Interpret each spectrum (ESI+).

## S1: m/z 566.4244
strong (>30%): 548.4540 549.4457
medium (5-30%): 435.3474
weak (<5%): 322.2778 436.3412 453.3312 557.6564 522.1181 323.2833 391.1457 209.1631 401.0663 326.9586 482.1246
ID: Tentative composition C30H56N5O5+. This scan alone may not settle the call. Some main peaks are unassigned, so the spectrum may be mixed. tR 3.7 min.

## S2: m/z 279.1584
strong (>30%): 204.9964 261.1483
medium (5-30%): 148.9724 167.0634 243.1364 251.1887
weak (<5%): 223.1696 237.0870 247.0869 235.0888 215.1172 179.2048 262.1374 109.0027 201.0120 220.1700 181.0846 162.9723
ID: Tentative composition C16H23O4+. Some main peaks are unassigned, so the spectrum may be mixed. tR 3.5 min.

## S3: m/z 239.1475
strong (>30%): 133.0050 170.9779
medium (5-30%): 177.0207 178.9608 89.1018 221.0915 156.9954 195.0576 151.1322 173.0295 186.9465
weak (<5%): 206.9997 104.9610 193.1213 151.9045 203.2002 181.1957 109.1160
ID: Tentative composition C10H23O6+. This scan alone may not settle the call. Some main peaks are unassigned, so the spectrum may be mixed. tR 3.2 min.

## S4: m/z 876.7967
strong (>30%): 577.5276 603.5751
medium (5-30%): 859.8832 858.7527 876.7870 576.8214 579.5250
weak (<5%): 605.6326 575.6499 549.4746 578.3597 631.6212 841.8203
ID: Composition C55H106NO6+; not identified further. This scan alone may not settle the call. tR 3.0 min.

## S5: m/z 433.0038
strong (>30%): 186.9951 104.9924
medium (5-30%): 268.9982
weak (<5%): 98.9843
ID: Probably not a sample metabolite as such: salt cluster ion, C10H15O10Na6+. Estimated probability 0.87. tR 3.2 min.

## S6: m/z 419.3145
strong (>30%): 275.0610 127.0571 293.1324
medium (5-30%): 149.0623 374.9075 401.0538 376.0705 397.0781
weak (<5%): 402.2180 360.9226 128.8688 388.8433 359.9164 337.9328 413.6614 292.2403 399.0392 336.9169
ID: Tentative composition C26H43O4+. This scan alone may not settle the call. Some main peaks are unassigned, so the spectrum may be mixed. tR 3.4 min.

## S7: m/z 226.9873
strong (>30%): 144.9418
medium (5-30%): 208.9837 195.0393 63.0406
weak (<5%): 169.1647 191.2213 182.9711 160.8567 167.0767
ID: Probably not a sample metabolite as such: salt cluster ion, C4H7O5Na4+. This scan alone may not settle the call. Estimated probability 0.95. tR 3.3 min.

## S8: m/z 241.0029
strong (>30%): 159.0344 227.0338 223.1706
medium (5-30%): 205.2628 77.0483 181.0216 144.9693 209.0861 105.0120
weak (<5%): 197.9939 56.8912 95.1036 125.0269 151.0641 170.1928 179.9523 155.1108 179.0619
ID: Reads as inorganic or metal-containing ion. This scan alone may not settle the call. Estimated probability 0.72. tR 3.3 min.

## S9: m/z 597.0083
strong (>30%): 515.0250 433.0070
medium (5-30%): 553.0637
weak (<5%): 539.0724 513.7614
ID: Probably not a sample metabolite as such: salt cluster ion, C14H21O14Na8+. This scan alone may not settle the call. Estimated probability 0.92. tR 3.2 min.

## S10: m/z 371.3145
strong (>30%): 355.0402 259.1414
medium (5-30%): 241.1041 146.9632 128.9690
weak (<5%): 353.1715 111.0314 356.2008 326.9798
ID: Tentative composition C22H43O4+. This scan alone may not settle the call. Some main peaks are unassigned, so the spectrum may be mixed. tR 3.4 min.

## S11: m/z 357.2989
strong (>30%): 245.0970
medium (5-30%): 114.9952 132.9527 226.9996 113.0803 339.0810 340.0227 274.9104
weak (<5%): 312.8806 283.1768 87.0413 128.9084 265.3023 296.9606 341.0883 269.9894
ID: Tentative composition C21H41O4+. This scan alone may not settle the call. Some main peaks are unassigned, so the spectrum may be mixed. tR 3.4 min.

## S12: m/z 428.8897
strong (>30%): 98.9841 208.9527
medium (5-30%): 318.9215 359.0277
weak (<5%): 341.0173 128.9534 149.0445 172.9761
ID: Likely Tris(1,3-dichloro-2-propyl) phosphate, O=P(OC(CCl)CCl)(OC(CCl)CCl)OC(CCl)CCl or a close isomer (C9H15Cl6O4P, [M+H]+). Class: Organic phosphoric acids and derivatives. Estimated probability 0.77. tR 3.4 min.
Structure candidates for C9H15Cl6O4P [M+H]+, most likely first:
- 0.40 Tris(1,3-dichloro-2-propyl) phosphate, O=P(OC(CCl)CCl)(OC(CCl)CCl)OC(CCl)CCl
- 0.60 other
Peaks:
- 208.9527 C3H8Cl2O4P+

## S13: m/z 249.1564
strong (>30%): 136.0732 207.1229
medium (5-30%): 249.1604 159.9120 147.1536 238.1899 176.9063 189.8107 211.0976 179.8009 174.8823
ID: Composition C12H22N2NaO2+; not identified further. This scan alone may not settle the call. Estimated probability 0.92. tR 3.6 min.
Peaks:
- 136.0732 C6H11NNaO+ loss of C6H11NO

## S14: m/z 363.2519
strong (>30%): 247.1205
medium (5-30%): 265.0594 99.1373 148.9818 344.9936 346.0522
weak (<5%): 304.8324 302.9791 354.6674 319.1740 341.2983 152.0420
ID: Tentative composition C22H35O4+. This scan alone may not settle the call. Some main peaks are unassigned, so the spectrum may be mixed. tR 3.5 min.

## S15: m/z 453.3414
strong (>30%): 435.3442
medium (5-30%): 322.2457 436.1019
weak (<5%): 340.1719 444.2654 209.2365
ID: Tentative composition C24H45N4O4+. This scan alone may not settle the call. Some main peaks are unassigned, so the spectrum may be mixed. tR 3.7 min.

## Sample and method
Organism or sample type: Homo sapiens
Acquired on: LTQ Orbitrap Velos
Study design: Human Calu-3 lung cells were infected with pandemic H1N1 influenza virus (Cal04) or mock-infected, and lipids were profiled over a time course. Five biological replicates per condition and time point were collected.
Strain: Calu-3
Treatment: pandemic H1N1 influenza virus (Cal04)
Extract: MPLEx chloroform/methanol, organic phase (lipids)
Material: cultured lung cells, lipid extract
Method: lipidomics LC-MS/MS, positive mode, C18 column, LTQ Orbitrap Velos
Time: 48 h
Dataset: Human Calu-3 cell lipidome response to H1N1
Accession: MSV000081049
